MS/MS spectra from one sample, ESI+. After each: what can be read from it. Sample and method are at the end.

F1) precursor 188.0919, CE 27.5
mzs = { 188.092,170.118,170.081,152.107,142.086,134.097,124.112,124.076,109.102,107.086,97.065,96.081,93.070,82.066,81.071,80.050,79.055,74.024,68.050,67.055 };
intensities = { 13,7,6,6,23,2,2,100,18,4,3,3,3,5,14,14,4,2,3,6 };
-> C8H14NO4+; most likely C8H13NO4 as [M+H]+. No structure assigned. Class: Carboxylic acids and derivatives.
Peaks:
188.092 precursor
170.081 C8H12NO3+ (H2O lost)
142.086 C7H12NO2+ (CH2O2 lost)
124.076 C7H10NO+ (CH2O2 + H2O lost)
82.066 C5H8N+
81.071 C6H9+
80.050 C5H6N+
67.055 C5H7+
Candidates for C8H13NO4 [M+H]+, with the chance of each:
5-(2-carboxyethyl)pyrrolidine-2-carboxylic acid, O=C(O)CCC1CCC(C(=O)O)N1 (35%)
4-(2-carboxyethyl)pyrrolidine-2-carboxylic acid, O=C(O)CCC1CNC(C(=O)O)C1 (4%)
something else (61%)

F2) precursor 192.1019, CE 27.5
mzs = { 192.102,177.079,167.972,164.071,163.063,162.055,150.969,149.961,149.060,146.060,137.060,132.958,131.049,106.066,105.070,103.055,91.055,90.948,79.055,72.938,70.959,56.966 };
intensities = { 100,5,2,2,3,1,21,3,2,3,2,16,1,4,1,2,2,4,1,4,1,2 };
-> Best ion formula, uncertain: C11H14NO2+.

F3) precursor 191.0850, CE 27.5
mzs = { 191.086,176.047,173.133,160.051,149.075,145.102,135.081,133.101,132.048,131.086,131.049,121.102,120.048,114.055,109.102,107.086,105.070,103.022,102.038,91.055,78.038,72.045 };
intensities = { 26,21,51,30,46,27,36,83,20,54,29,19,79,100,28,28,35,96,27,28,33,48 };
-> Best ion formula, uncertain: C7H15N2O2S+. The call may need more than this one scan.
Peaks:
191.086 precursor
149.075 C5H13N2OS+ (C2H2O lost)
132.048 C5H10NOS+ (C2H5NO lost)
120.048 C4H10NOS+ (C3H5NO lost)
114.055 C5H8NO2+ (C2H7NS lost)
103.022 C4H7OS+ (C3H8N2O lost)
102.038 C4H8NS+ (C3H7NO2 lost)
91.055 C7H7+
78.038 C2H8NS+
72.045 C3H6NO+
Candidates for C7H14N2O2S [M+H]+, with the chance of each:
S-[2-(3-aminopropanoylamino)ethyl] ethanethioate, CC(=O)SCCNC(=O)CCN (27%)
CC(=O)NCCC(=O)SCCN (in silico) (3%)
something else (70%)

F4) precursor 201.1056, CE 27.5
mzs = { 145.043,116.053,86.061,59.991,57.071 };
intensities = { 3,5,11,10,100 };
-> C9H17N2OS+; most likely C9H16N2OS as [M+H]+. No structure assigned.
Peaks:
116.053 C5H10NS+ (C4H7NO lost)
86.061 C4H8NO+
59.991 CH2NS+
57.071 C4H9+

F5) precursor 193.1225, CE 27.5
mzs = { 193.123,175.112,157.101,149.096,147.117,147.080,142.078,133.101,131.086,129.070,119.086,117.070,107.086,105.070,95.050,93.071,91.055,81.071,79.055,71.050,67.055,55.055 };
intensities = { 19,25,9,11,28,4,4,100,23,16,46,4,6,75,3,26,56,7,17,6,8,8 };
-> Likely Jasmonic acid, CCC=CCC1C(=O)CCC1CC(=O)O or a close isomer (C12H18O3, [M+H-H2O]+).
Peaks:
193.123 precursor
175.112 C12H15O+ (H2O lost)
157.101 C12H13+ (2 H2O lost)
149.096 C10H13O+ (C2H4O lost)
147.117 C11H15+ (CH2O2 lost)
147.080 C10H11O+ (C2H6O lost)
133.101 C10H13+ (C2H4O2 lost)
131.086 C10H11+ (C2H6O2 lost)
129.070 C10H9+ (C2H8O2 lost)
119.086 C9H11+ (C3H6O2 lost)
107.086 C8H11+ (C4H6O2 lost)
105.070 C8H9+ (C4H8O2 lost)
93.071 C7H9+
91.055 C7H7+
81.071 C6H9+
79.055 C6H7+
71.050 C4H7O+
67.055 C5H7+
55.055 C4H7+
Candidates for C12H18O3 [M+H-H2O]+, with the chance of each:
Jasmonic acid, CCC=CCC1C(=O)CCC1CC(=O)O (45%)
something else (55%)

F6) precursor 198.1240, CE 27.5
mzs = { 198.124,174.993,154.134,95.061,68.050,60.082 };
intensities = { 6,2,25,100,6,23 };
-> [M+H]+ of C9H15N3O2, probably Hercynine, C[N+](C)(C)C(Cc1cnc[nH]1)C(=O)[O-].
Peaks:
198.124 precursor
154.134 C8H16N3+ (CO2 lost)
95.061 C5H7N2+
68.050 C4H6N+
60.082 C3H10N+ protonated trimethylamine
Candidates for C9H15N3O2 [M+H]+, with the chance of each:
Hercynine, C[N+](C)(C)C(Cc1cnc[nH]1)C(=O)[O-] (71%)
something else (29%)

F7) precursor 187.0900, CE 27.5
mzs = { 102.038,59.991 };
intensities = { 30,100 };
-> C8H15N2OS+; most likely C8H14N2OS as [M+H]+. No structure assigned.
Peaks:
102.038 C4H8NS+ (C4H7NO lost)
59.991 CH2NS+
Candidates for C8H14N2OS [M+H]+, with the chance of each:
5-methyl-1-propan-2-yl-2-sulfanylidene-1,3-diazinan-4-one, CC1CN(C(C)C)C(=S)NC1=O (28%)
something else (72%)

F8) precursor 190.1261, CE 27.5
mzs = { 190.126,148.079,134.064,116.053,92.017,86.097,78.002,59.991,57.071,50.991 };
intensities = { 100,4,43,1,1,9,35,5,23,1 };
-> C9H20NOS+; most likely C9H19NOS as [M+H]+. No structure assigned.
Peaks:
190.126 precursor
148.079 C6H14NOS+ (C3H6 lost)
134.064 C5H12NOS+ (C4H8 lost)
86.097 C5H12N+
78.002 CH4NOS+
59.991 CH2NS+
57.071 C4H9+

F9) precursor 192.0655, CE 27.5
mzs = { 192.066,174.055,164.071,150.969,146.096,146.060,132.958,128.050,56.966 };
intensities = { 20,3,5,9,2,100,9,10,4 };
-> [M+H]+ of C10H9NO3, probably (2-oxo-2,3-dihydro-1H-indol-3-yl)acetic acid, O=C(O)CC1C(O)=Nc2ccccc21. Class: Indoles and derivatives.
Peaks:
192.066 precursor
164.071 C9H10NO2+ (CO lost)
146.060 C9H8NO+ (CH2O2 lost)
128.050 C9H6N+ (CH2O2 + H2O lost)
Candidates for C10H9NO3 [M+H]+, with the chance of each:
(2-oxo-2,3-dihydro-1H-indol-3-yl)acetic acid, O=C(O)CC1C(O)=Nc2ccccc21 (74%)
4-hydroxy-1,2-dihydroquinoline-2-carboxylic acid, O=C(O)C1C=C(O)c2ccccc2N1 (3%)
something else (23%)

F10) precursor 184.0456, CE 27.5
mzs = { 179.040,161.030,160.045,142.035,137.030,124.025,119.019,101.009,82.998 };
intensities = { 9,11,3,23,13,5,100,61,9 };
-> Probably not a sample metabolite as such: magnesium adduct ion, MgC6H10NO4+.

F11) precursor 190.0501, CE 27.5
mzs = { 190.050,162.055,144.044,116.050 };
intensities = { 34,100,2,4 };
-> [M+H]+ of C10H7NO3, probably Kynurenic acid, O=C(O)c1cc(=O)c2ccccc2[nH]1. Class: Quinolines and derivatives.
Peaks:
190.050 precursor
162.055 C9H8NO2+ (CO lost)
Candidates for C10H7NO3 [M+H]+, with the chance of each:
Kynurenic acid, O=C(O)c1cc(=O)c2ccccc2[nH]1 (79%)
8-hydroxy-2-quinolinecarboxylic acid, O=C(O)c1ccc2cccc(O)c2n1 (5%)
something else (16%)

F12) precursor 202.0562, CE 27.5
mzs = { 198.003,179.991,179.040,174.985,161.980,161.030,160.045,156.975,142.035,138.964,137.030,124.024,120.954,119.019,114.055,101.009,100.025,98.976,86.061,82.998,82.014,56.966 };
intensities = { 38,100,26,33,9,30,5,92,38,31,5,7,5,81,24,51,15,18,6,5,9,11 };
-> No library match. No confident formula. Losses from the precursor: C2H4O2 to 142.035.

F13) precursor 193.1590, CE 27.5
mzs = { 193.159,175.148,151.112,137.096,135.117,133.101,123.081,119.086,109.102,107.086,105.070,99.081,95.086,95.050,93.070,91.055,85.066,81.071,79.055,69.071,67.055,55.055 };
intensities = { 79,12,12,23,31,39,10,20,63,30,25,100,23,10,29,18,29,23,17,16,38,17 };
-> C13H21O+; most likely C13H20O as [M+H]+. No structure assigned.
Peaks:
193.159 precursor
175.148 C13H19+ (H2O lost)
151.112 C10H15O+ (C3H6 lost)
137.096 C9H13O+ (C4H8 lost)
135.117 C10H15+ (C3H6O lost)
133.101 C10H13+ (C3H8O lost)
123.081 C8H11O+ (C5H10 lost)
119.086 C9H11+ (C4H10O lost)
109.102 C8H13+ (C5H8O lost)
107.086 C8H11+ (C5H10O lost)
105.070 C8H9+ (C5H12O lost)
99.081 C6H11O+ (C7H10 lost)
95.086 C7H11+ (C6H10O lost)
95.050 C6H7O+ (C7H14 lost)
93.070 C7H9+
91.055 C7H7+
85.066 C5H9O+
81.071 C6H9+
79.055 C6H7+
69.071 C5H9+
67.055 C5H7+
55.055 C4H7+
Candidates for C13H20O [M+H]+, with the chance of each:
Ionone, CC(=O)C=CC1C(C)=CCCC1(C)C (13%)
pseudoionone, CC(=O)C=CC=C(C)CCC=C(C)C (13%)
Edulan II, CC1CC=C2C(C)(C)CC=CC2(C)O1 (3%)
something else (71%)

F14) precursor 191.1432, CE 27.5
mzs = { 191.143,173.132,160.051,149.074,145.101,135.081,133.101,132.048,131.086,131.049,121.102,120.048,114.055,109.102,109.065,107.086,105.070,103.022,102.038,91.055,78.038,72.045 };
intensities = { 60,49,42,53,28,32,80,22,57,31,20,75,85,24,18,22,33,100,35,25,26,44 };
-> The ion is C13H19O+.

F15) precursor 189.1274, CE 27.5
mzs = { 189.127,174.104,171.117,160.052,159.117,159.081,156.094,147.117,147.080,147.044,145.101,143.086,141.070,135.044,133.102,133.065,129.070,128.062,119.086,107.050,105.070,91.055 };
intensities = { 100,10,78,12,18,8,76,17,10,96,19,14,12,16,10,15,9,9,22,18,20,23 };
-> The ion is C13H17O+.
Peaks:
189.127 precursor
174.104 C12H14O+•
171.117 C13H15+ (H2O lost)
159.117 C12H15+ (CH2O lost)
159.081 C11H11O+ (C2H6 lost)
156.094 C12H12+•
147.117 C11H15+ (C2H2O lost)
147.080 C10H11O+ (C3H6 lost)
145.101 C11H13+ (C2H4O lost)
143.086 C11H11+ (C2H6O lost)
141.070 C11H9+ (C2H8O lost)
133.102 C10H13+ (C3H4O lost)
133.065 C9H9O+ (C4H8 lost)
129.070 C10H9+ (C3H8O lost)
119.086 C9H11+ (C4H6O lost)
107.050 C7H7O+ (C6H10 lost)
105.070 C8H9+ (C5H8O lost)
91.055 C7H7+ (C6H10O lost)

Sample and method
Source given for the study: Adiantum capillus-veneris
Acquired on: Q Exactive
Data set: Reference metabolome of Adiantum capillus-veneris, several tissues, redundant spectra removed
